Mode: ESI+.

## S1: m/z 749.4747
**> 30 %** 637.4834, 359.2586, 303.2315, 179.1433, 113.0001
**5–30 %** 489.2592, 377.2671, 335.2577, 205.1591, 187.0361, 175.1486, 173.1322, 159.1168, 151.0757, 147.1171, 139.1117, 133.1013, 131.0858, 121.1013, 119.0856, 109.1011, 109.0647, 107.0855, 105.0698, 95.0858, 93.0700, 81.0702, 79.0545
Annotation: Best ion formula, uncertain: C40H71NaO9P+. This ion alone may not settle the call. RT 7.7 min.
Assigned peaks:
- 79.0545 C6H7+
- 81.0702 C6H9+
- 93.0700 C7H9+
- 95.0858 C7H11+
- 105.0698 C8H9+
- 107.0855 C8H11+
- 109.0647 C7H9O+
- 109.1011 C8H13+
- 119.0856 C9H11+
- 121.1013 C9H13+
- 131.0858 C10H11+
- 133.1013 C10H13+
- 139.1117 C9H15O+
- 147.1171 C11H15+
- 151.0757 C9H11O2+
- 159.1168 C12H15+
- 173.1322 C13H17+
- 175.1486 C13H19+
- 179.1433 C12H19O+
- 205.1591 C14H21O+
- 303.2315 C20H31O2+
- 335.2577 C21H35O3+
- 359.2586 C23H35O3+
- 377.2671 C21H38NaO4+
- 489.2592 C22H43NaO8P+

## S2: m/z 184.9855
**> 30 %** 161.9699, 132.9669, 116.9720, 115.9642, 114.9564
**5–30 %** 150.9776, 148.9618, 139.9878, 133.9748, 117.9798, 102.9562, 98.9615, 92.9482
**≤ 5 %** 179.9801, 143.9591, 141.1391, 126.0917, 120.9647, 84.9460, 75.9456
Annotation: Reads as inorganic or metal-containing ion. RT 7.7 min.

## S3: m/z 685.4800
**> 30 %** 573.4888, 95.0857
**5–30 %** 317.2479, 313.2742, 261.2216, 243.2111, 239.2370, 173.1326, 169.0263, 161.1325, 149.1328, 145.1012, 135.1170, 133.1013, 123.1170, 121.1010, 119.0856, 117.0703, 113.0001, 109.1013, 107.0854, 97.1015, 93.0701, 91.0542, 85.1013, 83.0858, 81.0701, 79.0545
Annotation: Tentatively CCC=CCC=CCC=CCCCCCCCC(=O)OC(COC(=O)CCCCCCCCCCCCCCC)COP(=O)(O)OC or a related isomer (C38H69O8P, [M+H]+). Likely class: Glycerophospholipids. RT 7.7 min.
Assigned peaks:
- 79.0545 C6H7+
- 81.0701 C6H9+
- 83.0858 C6H11+
- 85.1013 C6H13+
- 91.0542 C7H7+
- 93.0701 C7H9+
- 95.0857 C7H11+
- 97.1015 C7H13+
- 107.0854 C8H11+
- 109.1013 C8H13+
- 113.0001 CH6O4P+
- 117.0703 C9H9+
- 119.0856 C9H11+
- 121.1010 C9H13+
- 123.1170 C9H15+
- 133.1013 C10H13+
- 135.1170 C10H15+
- 145.1012 C11H13+
- 149.1328 C11H17+
- 161.1325 C12H17+
- 169.0263 C4H10O5P+
- 173.1326 C13H17+
- 239.2370 C16H31O+
- 243.2111 C18H27+
- 261.2216 C18H29O+
- 313.2742 C19H37O3+
- 317.2479 C21H33O2+
- 573.4888 C37H65O4+
Chance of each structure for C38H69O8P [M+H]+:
- CCC=CCC=CCC=CCCCCCCCC(=O)OC(COC(=O)CCCCCCCCCCCCCCC)COP(=O)(O)OC: 0.56
- CCC=CCC=CCC=CCCCCCCCC(=O)OCC(COP(=O)(O)OC)OC(=O)CCCCCCCCCCCCCCC (in silico): 0.05
- not listed: 0.39

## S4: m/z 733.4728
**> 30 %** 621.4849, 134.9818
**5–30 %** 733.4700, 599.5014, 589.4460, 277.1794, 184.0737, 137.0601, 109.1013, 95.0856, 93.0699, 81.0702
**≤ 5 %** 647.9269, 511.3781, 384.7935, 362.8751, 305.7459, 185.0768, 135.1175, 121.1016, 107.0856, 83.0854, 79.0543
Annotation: Fragments with one fitting formula: 137.0601 C8H9O2+, 109.1013 C8H13+, 95.0856 C7H11+, 93.0699 C7H9+, 81.0702 C6H9+. RT 7.7 min.

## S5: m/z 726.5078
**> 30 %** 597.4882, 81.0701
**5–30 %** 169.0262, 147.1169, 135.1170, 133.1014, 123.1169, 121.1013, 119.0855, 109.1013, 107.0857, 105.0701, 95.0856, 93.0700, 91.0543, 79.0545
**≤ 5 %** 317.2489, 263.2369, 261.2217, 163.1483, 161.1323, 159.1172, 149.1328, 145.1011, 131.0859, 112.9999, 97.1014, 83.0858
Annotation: Tentatively CCC=CCC=CCC=CCCCCCCCC(=O)OC(COC(=O)CCCCCCCC=CCC=CCCCCC)COP(=O)(O)OC or a related isomer (C40H69O8P, [M+NH4]+). Likely class: Glycerophospholipids. RT 7.7 min.
Assigned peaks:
- 79.0545 C6H7+
- 81.0701 C6H9+
- 83.0858 C6H11+
- 91.0543 C7H7+
- 93.0700 C7H9+
- 95.0856 C7H11+
- 105.0701 C8H9+
- 107.0857 C8H11+
- 109.1013 C8H13+
- 112.9999 CH6O4P+
- 119.0855 C9H11+
- 121.1013 C9H13+
- 123.1169 C9H15+
- 133.1014 C10H13+
- 135.1170 C10H15+
- 147.1169 C11H15+
- 149.1328 C11H17+
- 169.0262 C4H10O5P+
- 261.2217 C18H29O+
Chance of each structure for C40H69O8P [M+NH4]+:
- CCC=CCC=CCC=CCCCCCCCC(=O)OC(COC(=O)CCCCCCCC=CCC=CCCCCC)COP(=O)(O)OC: 0.66
- CCC=CCC=CCC=CCCCCCCCCCC(=O)OC(COC(=O)CCCCCCCC=CCC=CCCC)COP(=O)(O)OC: 0.04
- not listed: 0.30

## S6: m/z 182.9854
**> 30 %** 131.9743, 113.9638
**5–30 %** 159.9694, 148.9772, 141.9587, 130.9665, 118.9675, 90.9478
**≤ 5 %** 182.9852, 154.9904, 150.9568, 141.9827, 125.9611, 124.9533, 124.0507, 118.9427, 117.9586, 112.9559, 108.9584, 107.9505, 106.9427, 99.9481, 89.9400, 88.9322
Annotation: Reads as inorganic or metal-containing ion. RT 7.7 min.

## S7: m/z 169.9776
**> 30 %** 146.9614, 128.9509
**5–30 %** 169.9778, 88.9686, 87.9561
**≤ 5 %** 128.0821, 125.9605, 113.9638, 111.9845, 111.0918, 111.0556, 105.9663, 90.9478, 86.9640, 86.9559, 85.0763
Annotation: Reads as inorganic or metal-containing ion. RT 7.8 min.

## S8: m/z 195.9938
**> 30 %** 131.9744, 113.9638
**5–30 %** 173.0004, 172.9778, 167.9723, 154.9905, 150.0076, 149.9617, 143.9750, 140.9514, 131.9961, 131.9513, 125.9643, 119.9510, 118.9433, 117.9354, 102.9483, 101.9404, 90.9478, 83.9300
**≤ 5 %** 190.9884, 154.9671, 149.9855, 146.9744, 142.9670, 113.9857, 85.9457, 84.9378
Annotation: Reads as inorganic or metal-containing ion. RT 7.8 min.

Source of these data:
Organism or sample type: Cucumis melo
Mass spectrometer: Q Exactive
Treatment: Pseudomonas 1606 and 3610 together
Material: leaf 2
Project: bacterized plants
Repository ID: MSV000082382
